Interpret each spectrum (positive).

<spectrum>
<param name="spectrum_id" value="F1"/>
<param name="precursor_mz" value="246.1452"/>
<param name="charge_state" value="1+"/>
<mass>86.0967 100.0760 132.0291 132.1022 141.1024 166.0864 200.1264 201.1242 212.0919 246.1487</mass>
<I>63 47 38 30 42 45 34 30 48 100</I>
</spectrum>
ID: Precursor loses CH3NO to 201.1242. Ranked ion formulas (unconfirmed): C10H20N3O4+ (score 0.81, explains 85%). If right, neutral C10H19N3O4, [M+H]+. Assuming C10H20N3O4+: fragment formulas: 201.1242 C9H17N2O3+, 166.0864 C9H12NO2+, 141.1024 C7H13N2O+, 132.1022 C6H14NO2+, 132.0291 C4H6NO4+, 100.0760 C5H10NO+, 86.0967 C5H12N+. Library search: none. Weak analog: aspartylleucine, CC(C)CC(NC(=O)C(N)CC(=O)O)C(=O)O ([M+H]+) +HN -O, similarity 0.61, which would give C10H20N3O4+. Elutes at 33 s.

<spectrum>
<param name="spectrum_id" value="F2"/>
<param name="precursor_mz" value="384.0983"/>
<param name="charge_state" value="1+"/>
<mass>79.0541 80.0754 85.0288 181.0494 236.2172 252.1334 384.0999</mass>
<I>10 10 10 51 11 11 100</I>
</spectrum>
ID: Tentative composition C15H20NaO10+. The selected precursor is its M+1 isotope peak. Elutes at 123 s.

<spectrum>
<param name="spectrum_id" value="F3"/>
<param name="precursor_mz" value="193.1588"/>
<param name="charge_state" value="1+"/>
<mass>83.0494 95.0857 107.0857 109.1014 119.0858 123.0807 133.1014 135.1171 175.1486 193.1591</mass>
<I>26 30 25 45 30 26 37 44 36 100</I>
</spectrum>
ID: Likely formula C13H20O ([M+H]+, ion C13H21O+). Elutes at 180 s.
Assigned peaks: m/z 193.1591 precursor; m/z 175.1486 C13H19+ (loss of H2O); m/z 135.1171 C10H15+ (loss of C3H6O); m/z 133.1014 C10H13+ (loss of C3H8O); m/z 123.0807 C8H11O+ (loss of C5H10); m/z 119.0858 C9H11+ (loss of C4H10O); m/z 109.1014 C8H13+ (loss of C5H8O); m/z 107.0857 C8H11+ (loss of C5H10O); m/z 95.0857 C7H11+ (loss of C6H10O); m/z 83.0494 C5H7O+
Ranked candidates for C13H20O [M+H]+: Ionone, CC(=O)C=CC1C(C)=CCCC1(C)C 0.30; 1-(2,6,6-trimethylcyclohex-3-en-1-yl)but-2-en-1-one, CC=CC(=O)C1C(C)C=CCC1(C)C 0.03; something else 0.67

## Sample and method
Species: Homo sapiens
Acquired on: Q Exactive
Preparation in this study: Swabs extracted with 100% water, 50% or 90% ethanol, or 50% or 90% methanol; C18 reversed-phase UHPLC, Q Exactive, positive mode LC-MS/MS.
Run details: extract: 50% methanol; method: C18 RP-UHPLC Q Exactive positive; swab type: S3; material: feces
Title: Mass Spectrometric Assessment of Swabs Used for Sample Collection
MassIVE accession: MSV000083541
